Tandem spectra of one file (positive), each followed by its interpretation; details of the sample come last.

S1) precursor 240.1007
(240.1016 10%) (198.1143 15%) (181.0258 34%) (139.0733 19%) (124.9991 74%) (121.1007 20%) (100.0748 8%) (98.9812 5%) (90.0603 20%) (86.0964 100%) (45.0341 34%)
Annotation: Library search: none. No confident formula. Fragments with one fitting formula: 121.1007 C9H13+, 86.0964 C5H12N+. Possible markers: 86.0964 (leucine or isoleucine immonium). RT 2107 s.

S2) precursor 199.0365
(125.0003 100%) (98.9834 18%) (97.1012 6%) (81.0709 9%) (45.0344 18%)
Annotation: Peaks explained: 125.0003 C2H6O4P+, 98.9834 H4O4P+, 45.0344 C2H5O+. Tentative composition C5H12O6P+. RT 2117 s.

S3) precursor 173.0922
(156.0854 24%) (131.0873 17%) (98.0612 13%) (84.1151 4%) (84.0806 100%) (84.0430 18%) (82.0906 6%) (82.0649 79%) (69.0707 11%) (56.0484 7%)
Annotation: Likely formula C7H12N2O3 ([M+H]+, ion C7H13N2O3+). RT 2126 s.

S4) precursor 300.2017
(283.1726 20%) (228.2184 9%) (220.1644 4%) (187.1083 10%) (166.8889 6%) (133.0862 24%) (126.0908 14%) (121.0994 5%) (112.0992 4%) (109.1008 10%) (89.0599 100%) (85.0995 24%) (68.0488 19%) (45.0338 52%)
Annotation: [M+NH4]+ of C12H26O7, probably Hexaethylene glycol, OCCOCCOCCOCCOCCOCCO. RT 2133 s.
Possible structures for C12H26O7 [M+NH4]+ (probability): Hexaethylene glycol, OCCOCCOCCOCCOCCOCCO: 0.86 | not listed: 0.14

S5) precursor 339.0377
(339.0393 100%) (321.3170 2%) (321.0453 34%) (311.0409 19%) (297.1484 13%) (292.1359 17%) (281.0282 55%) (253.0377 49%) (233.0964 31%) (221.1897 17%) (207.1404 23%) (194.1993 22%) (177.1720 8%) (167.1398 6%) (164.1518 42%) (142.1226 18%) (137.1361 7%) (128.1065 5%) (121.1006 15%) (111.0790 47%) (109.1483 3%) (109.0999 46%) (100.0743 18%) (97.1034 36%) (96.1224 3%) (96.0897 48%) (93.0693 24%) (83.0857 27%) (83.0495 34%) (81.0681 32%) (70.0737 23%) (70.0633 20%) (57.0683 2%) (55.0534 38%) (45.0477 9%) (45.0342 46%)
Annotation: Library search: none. No confident formula. Mass differences fit C3H2O3 to 253.0377. Fragments with one fitting formula: 93.0693 C7H9+, 83.0857 C6H11+, 83.0495 C5H7O+. RT 2134 s.

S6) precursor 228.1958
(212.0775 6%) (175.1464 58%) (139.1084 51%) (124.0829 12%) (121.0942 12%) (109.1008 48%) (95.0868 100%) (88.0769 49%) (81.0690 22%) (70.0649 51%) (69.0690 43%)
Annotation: Fragment formulas: 109.1008 C8H13+, 81.0690 C6H9+, 70.0649 C4H8N+, 69.0690 C5H9+. Ion formula C13H26NO2+; adduct and structure open. RT 2138 s.

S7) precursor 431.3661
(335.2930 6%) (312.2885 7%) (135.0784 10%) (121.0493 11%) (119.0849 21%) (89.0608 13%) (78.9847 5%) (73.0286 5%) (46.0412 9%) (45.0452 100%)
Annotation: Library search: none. No confident formula. Fragments with one fitting formula: 119.0849 C9H11+, 73.0286 C3H5O2+. RT 2142 s.

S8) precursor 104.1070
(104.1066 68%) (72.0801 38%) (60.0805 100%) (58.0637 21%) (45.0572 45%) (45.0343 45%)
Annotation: Assigned ions: 72.0801 C4H10N+, 60.0805 C3H10N+, 45.0343 C2H5O+. [M]+ of C5H14NO; probably Choline, C[N+](C)(C)CCO or a near isomer. RT 2155 s.
Possible structures for C5H14NO [M]+ (probability): Choline, C[N+](C)(C)CCO: 0.46 | not listed: 0.54

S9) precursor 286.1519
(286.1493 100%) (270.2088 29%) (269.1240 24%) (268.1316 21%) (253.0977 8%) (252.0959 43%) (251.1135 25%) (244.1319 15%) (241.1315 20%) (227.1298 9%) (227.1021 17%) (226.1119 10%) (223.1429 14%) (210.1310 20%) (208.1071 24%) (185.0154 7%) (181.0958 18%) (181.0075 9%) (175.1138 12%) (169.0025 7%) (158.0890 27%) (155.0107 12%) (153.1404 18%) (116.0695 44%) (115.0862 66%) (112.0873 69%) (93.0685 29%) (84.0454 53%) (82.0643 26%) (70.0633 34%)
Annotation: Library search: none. No confident formula. Mass differences fit CH3NO to 241.1315. Fragments with one fitting formula: 115.0862 C5H11N2O+. RT 2168 s.

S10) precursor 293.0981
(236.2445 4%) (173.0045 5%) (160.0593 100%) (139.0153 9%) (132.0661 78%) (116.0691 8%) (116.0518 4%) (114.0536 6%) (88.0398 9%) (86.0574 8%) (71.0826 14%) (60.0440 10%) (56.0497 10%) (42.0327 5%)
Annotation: Tentatively EDTA, O=C(O)CN(CCN(CC(=O)O)CC(=O)O)CC(=O)O (C10H16N2O8, [M+H]+). This ion alone may not settle the call. RT 2169 s.

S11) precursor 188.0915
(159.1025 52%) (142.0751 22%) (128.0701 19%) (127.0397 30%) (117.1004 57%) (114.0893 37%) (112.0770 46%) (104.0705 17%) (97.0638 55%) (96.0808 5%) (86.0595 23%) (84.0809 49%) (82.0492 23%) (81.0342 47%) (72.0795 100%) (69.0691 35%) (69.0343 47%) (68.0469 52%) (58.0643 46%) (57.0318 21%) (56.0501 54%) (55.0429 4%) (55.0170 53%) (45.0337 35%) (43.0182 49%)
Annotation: Peaks explained: 97.0638 C6H9O+, 56.0501 C3H6N+. Likely formula C8H13NO4 ([M+H]+, ion C8H14NO4+). RT 2182 s.

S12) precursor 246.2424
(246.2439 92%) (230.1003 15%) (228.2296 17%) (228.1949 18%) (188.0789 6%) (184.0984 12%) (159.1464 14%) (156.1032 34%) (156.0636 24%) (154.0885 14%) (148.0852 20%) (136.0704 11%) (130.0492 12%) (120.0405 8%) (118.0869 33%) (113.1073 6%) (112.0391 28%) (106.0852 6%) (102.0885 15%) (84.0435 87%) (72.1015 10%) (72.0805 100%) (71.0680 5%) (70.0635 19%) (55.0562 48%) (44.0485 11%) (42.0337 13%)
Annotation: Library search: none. No confident formula. Fragments with one fitting formula: 72.0805 C4H10N+, 42.0337 C2H4N+. RT 2186 s.

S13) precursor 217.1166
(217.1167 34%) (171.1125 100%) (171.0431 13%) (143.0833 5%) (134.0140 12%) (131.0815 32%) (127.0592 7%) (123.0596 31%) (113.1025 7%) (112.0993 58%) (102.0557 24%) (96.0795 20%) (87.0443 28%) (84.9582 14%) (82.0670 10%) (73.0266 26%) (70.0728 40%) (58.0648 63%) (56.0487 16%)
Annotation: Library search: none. No confident formula. Fragments with one fitting formula: 171.1125 C8H15N2O2+, 131.0815 C5H11N2O2+, 58.0648 C3H8N+. RT 2190 s.

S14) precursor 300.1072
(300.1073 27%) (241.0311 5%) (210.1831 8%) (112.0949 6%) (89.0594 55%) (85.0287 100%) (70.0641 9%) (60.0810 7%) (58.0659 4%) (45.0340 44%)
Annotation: Fragments: 89.0594 C4H9O2+, 85.0287 C4H5O2+, 70.0641 C4H8N+, 60.0810 C3H10N+, 58.0659 C3H8N+, 45.0340 C2H5O+. Tentative composition C13H18NO7+. RT 2193 s.

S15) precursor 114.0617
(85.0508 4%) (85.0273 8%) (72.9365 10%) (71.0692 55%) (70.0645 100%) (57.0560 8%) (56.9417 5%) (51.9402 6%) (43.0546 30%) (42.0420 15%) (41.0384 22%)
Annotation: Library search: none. No confident formula. RT 2197 s.

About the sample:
Source: Homo sapiens
MS platform: 6545 Q-TOF LC/MS
Study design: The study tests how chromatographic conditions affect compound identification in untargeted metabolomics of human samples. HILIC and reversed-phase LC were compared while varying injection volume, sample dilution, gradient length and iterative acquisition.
Dose: 10 uL injection
Data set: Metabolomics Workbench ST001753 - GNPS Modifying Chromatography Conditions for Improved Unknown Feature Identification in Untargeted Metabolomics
